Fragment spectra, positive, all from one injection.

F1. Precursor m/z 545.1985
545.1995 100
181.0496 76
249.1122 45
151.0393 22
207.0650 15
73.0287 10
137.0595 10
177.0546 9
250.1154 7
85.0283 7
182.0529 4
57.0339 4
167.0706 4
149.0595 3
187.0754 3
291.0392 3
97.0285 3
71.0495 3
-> Likely formula C26H34O11 ([M+Na]+, ion C26H34NaO11+). Elutes at 3.0 min.
Chance of each structure for C26H34O11 [M+Na]+: Isolariciresinol 9'-O-glucoside, COc1cc(C2c3cc(O)c(OC)cc3CC(CO)C2COC2OC(CO)C(O)C(O)C2O)ccc1O (0.26) | something else (0.74)
Assigned peaks: 545.1995 precursor | 249.1122 C14H17O4+ | 207.0650 C11H11O4+ | 187.0754 C12H11O2+ | 181.0496 C9H9O4+ | 177.0546 C10H9O3+ | 167.0706 C9H11O3+ | 151.0393 C8H7O3+ | 149.0595 C9H9O2+ | 137.0595 C8H9O2+ | 85.0283 C4H5O2+ | 73.0287 C3H5O2+ | 57.0339 C3H5O+

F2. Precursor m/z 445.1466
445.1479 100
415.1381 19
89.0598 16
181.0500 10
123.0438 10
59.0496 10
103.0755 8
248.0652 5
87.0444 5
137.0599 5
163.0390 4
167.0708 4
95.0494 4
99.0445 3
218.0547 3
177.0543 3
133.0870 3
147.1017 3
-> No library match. Formula: undetermined. Neutral losses: CH2O to 415.1381. Fragments with one fitting formula: 167.0708 C9H11O3+, 147.1017 C7H15O3+, 103.0755 C5H11O2+, 99.0445 C5H7O2+, 95.0494 C6H7O+, 89.0598 C4H9O2+, 87.0444 C4H7O2+, 59.0496 C3H7O+. Commonly read as 89.0598 (polyethylene glycol unit), though other structures fit. Elutes at 2.9 min.

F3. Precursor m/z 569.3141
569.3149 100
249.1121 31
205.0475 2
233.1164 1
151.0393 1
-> [M+Na]+ of C24H50O13, probably dodecaethylene glycol, OCCOCCOCCOCCOCCOCCOCCOCCOCCOCCOCCOCCO. Class: Organooxygen compounds. Another ion of the same compound would help confirm this. Elutes at 2.9 min.
Assigned peaks: 569.3149 precursor | 249.1121 C14H17O4+ | 233.1164 C14H17O3+ | 151.0393 C8H7O3+

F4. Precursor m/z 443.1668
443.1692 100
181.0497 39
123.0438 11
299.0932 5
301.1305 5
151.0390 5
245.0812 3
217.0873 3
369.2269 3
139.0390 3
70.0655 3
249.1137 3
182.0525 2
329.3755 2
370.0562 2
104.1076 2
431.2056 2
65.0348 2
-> Best ion formula, uncertain: C22H28NaO8+. Elutes at 3.0 min.
Assigned peaks: 443.1692 precursor | 245.0812 C14H13O4+ | 181.0497 C9H9O4+ | 151.0390 C8H7O3+ | 139.0390 C7H7O3+ | 123.0438 C7H7O2+

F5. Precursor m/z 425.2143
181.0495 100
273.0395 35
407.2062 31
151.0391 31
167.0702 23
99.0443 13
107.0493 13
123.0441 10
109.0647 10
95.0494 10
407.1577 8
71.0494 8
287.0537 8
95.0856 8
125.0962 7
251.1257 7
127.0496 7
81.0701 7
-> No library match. Formula: undetermined. Fragments with one fitting formula: 127.0496 C5H7N2O2+, 123.0441 C7H7O2+, 109.0647 C7H9O+, 107.0493 C7H7O+, 99.0443 C5H7O2+, 95.0856 C7H11+, 95.0494 C6H7O+, 81.0701 C6H9+, 71.0494 C4H7O+. Elutes at 3.1 min.

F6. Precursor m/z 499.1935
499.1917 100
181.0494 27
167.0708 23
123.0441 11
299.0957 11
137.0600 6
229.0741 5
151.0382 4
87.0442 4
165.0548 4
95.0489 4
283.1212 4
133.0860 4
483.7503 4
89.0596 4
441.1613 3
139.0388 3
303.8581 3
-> Best ion formula, uncertain: C25H32NaO9+. Elutes at 3.0 min.
Chance of each structure for C25H32O9 [M+Na]+: COc1cc(CCC(CC(CCc2ccc(O)c(O)c2)OC(C)=O)OC(C)=O)cc(OC)c1O (0.26) | something else (0.74)
Assigned peaks: 499.1917 precursor | 181.0494 C9H9O4+ | 167.0708 C9H11O3+ | 165.0548 C9H9O3+ | 151.0382 C8H7O3+ | 139.0388 C7H7O3+ | 137.0600 C8H9O2+ | 123.0441 C7H7O2+ | 95.0489 C6H7O+ | 89.0596 C4H9O2+ | 87.0442 C4H7O2+

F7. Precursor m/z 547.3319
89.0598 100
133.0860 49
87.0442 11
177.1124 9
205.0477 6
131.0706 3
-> Likely dodecaethylene glycol, OCCOCCOCCOCCOCCOCCOCCOCCOCCOCCOCCOCCO or a close isomer (C24H50O13, [M+H]+). Class: Organooxygen compounds. Elutes at 2.9 min.
Chance of each structure for C24H50O13 [M+H]+: dodecaethylene glycol, OCCOCCOCCOCCOCCOCCOCCOCCOCCOCCOCCOCCO (0.42) | something else (0.58)
Assigned peaks: 177.1124 C8H17O4+ | 89.0598 C4H9O2+ | 87.0442 C4H7O2+

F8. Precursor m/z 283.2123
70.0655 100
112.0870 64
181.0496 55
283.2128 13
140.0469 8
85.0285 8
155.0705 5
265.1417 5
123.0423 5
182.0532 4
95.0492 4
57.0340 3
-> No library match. Formula: undetermined. Fragments with one fitting formula: 112.0870 C5H10N3+, 70.0655 C4H8N+. Commonly read as 70.0655 (proline immonium), though other structures fit. Elutes at 3.0 min.

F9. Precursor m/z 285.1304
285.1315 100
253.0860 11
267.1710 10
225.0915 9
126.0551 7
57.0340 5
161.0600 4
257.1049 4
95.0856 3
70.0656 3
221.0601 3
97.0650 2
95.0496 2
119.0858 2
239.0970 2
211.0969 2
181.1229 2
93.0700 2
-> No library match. Formula: undetermined. Fragments with one fitting formula: 126.0551 C6H8NO2+, 119.0858 C9H11+, 97.0650 C6H9O+, 95.0856 C7H11+, 95.0496 C6H7O+, 93.0700 C7H9+, 70.0656 C4H8N+, 57.0340 C3H5O+. Commonly read as 70.0656 (proline immonium), though other structures fit. Elutes at 3.0 min.

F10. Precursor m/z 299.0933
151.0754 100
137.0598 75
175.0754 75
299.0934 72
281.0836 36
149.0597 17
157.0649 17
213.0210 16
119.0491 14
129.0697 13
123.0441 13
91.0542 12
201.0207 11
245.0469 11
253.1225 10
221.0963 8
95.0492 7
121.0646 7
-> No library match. Candidate ion formulas, none certain: C17H16ClN2O+, score 0.52. The first would be C17H15ClN2O as [M+H]+. Assuming C17H16ClN2O+: main product ions: 281.0836 C17H14ClN2+, 245.0469 C13H10ClN2O+, 221.0963 C16H13O+, 213.0210 C12H6ClN2+, 201.0207 C11H6ClN2+, 157.0649 C11H9O+, 129.0697 C10H9+, 121.0646 C8H9O+, 119.0491 C8H7O+, 95.0492 C6H7O+, 91.0542 C7H7+. Neutral losses: H2O to 281.0836. Elutes at 3.1 min.

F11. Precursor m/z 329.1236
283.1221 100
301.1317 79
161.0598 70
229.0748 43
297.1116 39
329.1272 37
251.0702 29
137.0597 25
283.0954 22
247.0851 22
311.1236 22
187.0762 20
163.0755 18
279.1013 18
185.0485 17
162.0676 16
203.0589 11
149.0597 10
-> Likely metal adduct ion. Elutes at 3.1 min.

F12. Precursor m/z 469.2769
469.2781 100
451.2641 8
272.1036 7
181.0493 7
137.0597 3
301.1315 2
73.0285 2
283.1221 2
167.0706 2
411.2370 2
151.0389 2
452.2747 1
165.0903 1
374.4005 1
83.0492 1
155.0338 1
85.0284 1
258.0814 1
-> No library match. Formula: undetermined. Fragments with one fitting formula: 85.0284 C4H5O2+, 83.0492 C5H7O+, 73.0285 C3H5O2+. Elutes at 3.0 min.

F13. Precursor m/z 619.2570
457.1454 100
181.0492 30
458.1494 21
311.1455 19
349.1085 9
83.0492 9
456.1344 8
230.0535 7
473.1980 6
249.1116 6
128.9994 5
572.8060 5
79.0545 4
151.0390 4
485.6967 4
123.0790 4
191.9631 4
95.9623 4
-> Composition C26H44NaO15+; not identified further. A better scan would help confirm this. Elutes at 2.9 min.

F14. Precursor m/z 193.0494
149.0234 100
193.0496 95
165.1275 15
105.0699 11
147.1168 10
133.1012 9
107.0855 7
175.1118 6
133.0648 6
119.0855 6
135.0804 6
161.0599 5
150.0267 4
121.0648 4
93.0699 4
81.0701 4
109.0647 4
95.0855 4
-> Composition C10H9O4+; not identified further. A better scan would help confirm this. Elutes at 2.9 min.
Chance of each structure: 4-[(2-hydroxyethoxy)carbonyl]benzoic acid, O=C(O)c1ccc(C(=O)OCCO)cc1 as [M+H-H2O]+ (0.12) | 3,4-dihydro-2,5-benzodioxocine-1,6-dione, O=C1OCCOC(=O)c2ccccc21 as [M+H]+ (0.08) | 3,6-dioxabicyclo[6.3.1]dodeca-1(12),8,10-triene-2,7-dione, O=C1OCCOC(=O)c2cccc1c2 as [M+H]+ (0.06) | 3,6-dioxabicyclo[6.2.2]dodeca-1(10),8,11-triene-2,7-dione, O=C1OCCOC(=O)c2ccc1cc2 as [M+H]+ (0.04) | something else (0.70)
Assigned peaks: 193.0496 precursor | 149.0234 C8H5O3+ (loss of C2H4O) | 121.0648 C8H9O+ (loss of C2O3) | 105.0699 C8H9+ (loss of C2O4) | 93.0699 C7H9+ (loss of C3O4)

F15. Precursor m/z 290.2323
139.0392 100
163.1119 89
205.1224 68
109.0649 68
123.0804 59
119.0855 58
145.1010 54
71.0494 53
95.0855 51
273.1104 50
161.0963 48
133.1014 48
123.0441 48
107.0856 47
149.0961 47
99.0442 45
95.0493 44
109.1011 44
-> Best ion formula, uncertain: C15H32NO4+. Elutes at 3.0 min.
Assigned peaks: 149.0961 C10H13O+ | 145.1010 C11H13+ | 123.0441 C7H7O2+ | 119.0855 C9H11+ | 109.1011 C8H13+ | 109.0649 C7H9O+ | 107.0856 C8H11+ | 99.0442 C5H7O2+ | 95.0855 C7H11+ | 95.0493 C6H7O+ | 71.0494 C4H7O+

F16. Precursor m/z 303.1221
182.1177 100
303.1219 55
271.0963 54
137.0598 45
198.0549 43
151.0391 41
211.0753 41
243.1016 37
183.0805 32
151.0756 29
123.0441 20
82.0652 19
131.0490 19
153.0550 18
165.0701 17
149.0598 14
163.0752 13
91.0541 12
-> Best ion formula, uncertain: C17H19O5+. Elutes at 3.0 min.
Assigned peaks: 303.1219 precursor | 271.0963 C16H15O4+ (loss of CH4O) | 243.1016 C15H15O3+ (loss of C2H4O2) | 211.0753 C14H11O2+ (loss of C3H8O3) | 183.0805 C13H11O+ | 165.0701 C13H9+ | 163.0752 C10H11O2+ | 153.0550 C8H9O3+ | 151.0756 C9H11O2+ | 151.0391 C8H7O3+ | 149.0598 C9H9O2+ | 137.0598 C8H9O2+ | 131.0490 C9H7O+ | 123.0441 C7H7O2+ | 91.0541 C7H7+

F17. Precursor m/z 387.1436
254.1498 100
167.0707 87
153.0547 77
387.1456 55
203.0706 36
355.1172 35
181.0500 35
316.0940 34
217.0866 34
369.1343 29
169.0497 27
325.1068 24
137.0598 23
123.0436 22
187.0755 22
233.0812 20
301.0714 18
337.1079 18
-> Composition C21H23O7+; not identified further. Elutes at 2.9 min.
Assigned peaks: 387.1456 precursor | 369.1343 C21H21O6+ (loss of H2O) | 355.1172 C20H19O6+ (loss of CH4O) | 337.1079 C20H17O5+ (loss of CH6O2) | 325.1068 C19H17O5+ (loss of C2H6O2) | 316.0940 C17H16O6+• | 301.0714 C16H13O6+ (loss of C5H10O) | 233.0812 C13H13O4+ | 217.0866 C13H13O3+ | 203.0706 C12H11O3+ | 187.0755 C12H11O2+ | 181.0500 C9H9O4+ | 169.0497 C8H9O4+ | 167.0707 C9H11O3+ | 153.0547 C8H9O3+ | 137.0598 C8H9O2+ | 123.0436 C7H7O2+

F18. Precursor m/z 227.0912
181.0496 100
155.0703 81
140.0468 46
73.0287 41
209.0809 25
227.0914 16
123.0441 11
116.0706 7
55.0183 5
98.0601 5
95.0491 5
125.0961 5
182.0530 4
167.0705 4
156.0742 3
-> [M+H]+ of C11H14O5, probably COc1cc(C(=O)CCO)cc(OC)c1O. Class: Organooxygen compounds. Elutes at 2.9 min.
Chance of each structure for C11H14O5 [M+H]+: COc1cc(C(=O)CCO)cc(OC)c1O (0.73) | something else (0.27)
Assigned peaks: 227.0914 precursor | 209.0809 C11H13O4+ (loss of H2O) | 181.0496 C9H9O4+ (loss of C2H6O) | 155.0703 C8H11O3+ from *c1cc(OC)c(O)c(OC)c1 | 140.0468 C7H8O3+• | 123.0441 C7H7O2+ | 95.0491 C6H7O+ | 73.0287 C3H5O2+ | 55.0183 C3H3O+

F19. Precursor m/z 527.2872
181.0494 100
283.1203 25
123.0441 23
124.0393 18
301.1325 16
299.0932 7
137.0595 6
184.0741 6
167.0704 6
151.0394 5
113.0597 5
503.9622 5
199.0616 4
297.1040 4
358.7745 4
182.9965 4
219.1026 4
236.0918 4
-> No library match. Formula: undetermined. Fragments with one fitting formula: 124.0393 C6H6NO2+, 123.0441 C7H7O2+, 113.0597 C6H9O2+. Elutes at 3.1 min.

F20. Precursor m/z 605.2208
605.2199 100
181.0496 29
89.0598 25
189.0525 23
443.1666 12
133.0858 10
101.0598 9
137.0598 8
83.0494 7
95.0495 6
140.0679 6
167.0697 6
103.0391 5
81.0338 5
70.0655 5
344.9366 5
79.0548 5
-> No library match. Formula: undetermined. Fragments with one fitting formula: 103.0391 C4H7O3+, 101.0598 C5H9O2+, 95.0495 C6H7O+, 89.0598 C4H9O2+, 83.0494 C5H7O+, 81.0338 C5H5O+, 79.0548 C6H7+, 70.0655 C4H8N+. Commonly read as 89.0598 (polyethylene glycol unit), 70.0655 (proline immonium), though other structures fit. Elutes at 3.0 min.

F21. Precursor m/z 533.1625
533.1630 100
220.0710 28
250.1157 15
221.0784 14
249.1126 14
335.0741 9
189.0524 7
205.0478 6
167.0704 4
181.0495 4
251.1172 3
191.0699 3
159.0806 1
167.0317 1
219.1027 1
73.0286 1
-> Likely formula C24H30O12 ([M+Na]+, ion C24H30NaO12+). Elutes at 3.0 min.
Assigned peaks: 533.1630 precursor | 335.0741 C14H16NaO8+ | 249.1126 C14H17O4+ | 221.0784 C10H14NaO4+ | 220.0710 C10H13NaO4+• | 205.0478 C9H10NaO4+ | 191.0699 C11H11O3+ | 189.0524 C9H10NaO3+ | 181.0495 C9H9O4+ | 167.0704 C9H11O3+ | 159.0806 C11H11O+

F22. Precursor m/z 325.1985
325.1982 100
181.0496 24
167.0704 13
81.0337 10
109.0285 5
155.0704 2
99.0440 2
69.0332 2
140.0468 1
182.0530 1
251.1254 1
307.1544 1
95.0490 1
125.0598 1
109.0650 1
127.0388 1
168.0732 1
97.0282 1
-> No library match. Formula: undetermined. Fragments with one fitting formula: 109.0285 C6H5O2+, 99.0440 C5H7O2+, 81.0337 C5H5O+. Elutes at 3.0 min.

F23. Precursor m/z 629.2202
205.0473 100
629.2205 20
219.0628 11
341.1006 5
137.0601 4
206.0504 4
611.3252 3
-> Likely formula C30H38O13 ([M+Na]+, ion C30H38NaO13+). Elutes at 2.9 min.
Assigned peaks: 629.2205 precursor | 341.1006 C17H18NaO6+ | 219.0628 C10H12NaO4+ | 205.0473 C9H10NaO4+

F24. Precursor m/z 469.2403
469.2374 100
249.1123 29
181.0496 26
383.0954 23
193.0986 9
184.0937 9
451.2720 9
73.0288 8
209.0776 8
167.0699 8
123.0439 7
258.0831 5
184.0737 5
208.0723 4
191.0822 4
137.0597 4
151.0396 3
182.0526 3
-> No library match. Formula: undetermined. Fragments with one fitting formula: 123.0439 C7H7O2+, 73.0288 C3H5O2+. Elutes at 2.9 min.

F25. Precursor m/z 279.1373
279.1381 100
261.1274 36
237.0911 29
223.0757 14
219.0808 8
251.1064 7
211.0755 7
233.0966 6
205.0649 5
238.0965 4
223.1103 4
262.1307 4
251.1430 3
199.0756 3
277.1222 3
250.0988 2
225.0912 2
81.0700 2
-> Likely formula C19H18O2 ([M+H]+, ion C19H19O2+). Elutes at 2.9 min.
Assigned peaks: 279.1381 precursor | 261.1274 C19H17O+ (loss of H2O) | 251.1430 C18H19O+ (loss of CO) | 251.1064 C17H15O2+ (loss of C2H4) | 237.0911 C16H13O2+ (loss of C3H6) | 233.0966 C17H13O+ (loss of C2H6O) | 225.0912 C15H13O2+ (loss of C4H6) | 223.0757 C15H11O2+ (loss of C4H8) | 219.0808 C16H11O+ (loss of C3H8O) | 211.0755 C14H11O2+ (loss of C5H8) | 205.0649 C15H9O+ (loss of C4H10O) | 199.0756 C13H11O2+ (loss of C6H8) | 81.0700 C6H9+

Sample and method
Mass spectrometer: Q Exactive
Sample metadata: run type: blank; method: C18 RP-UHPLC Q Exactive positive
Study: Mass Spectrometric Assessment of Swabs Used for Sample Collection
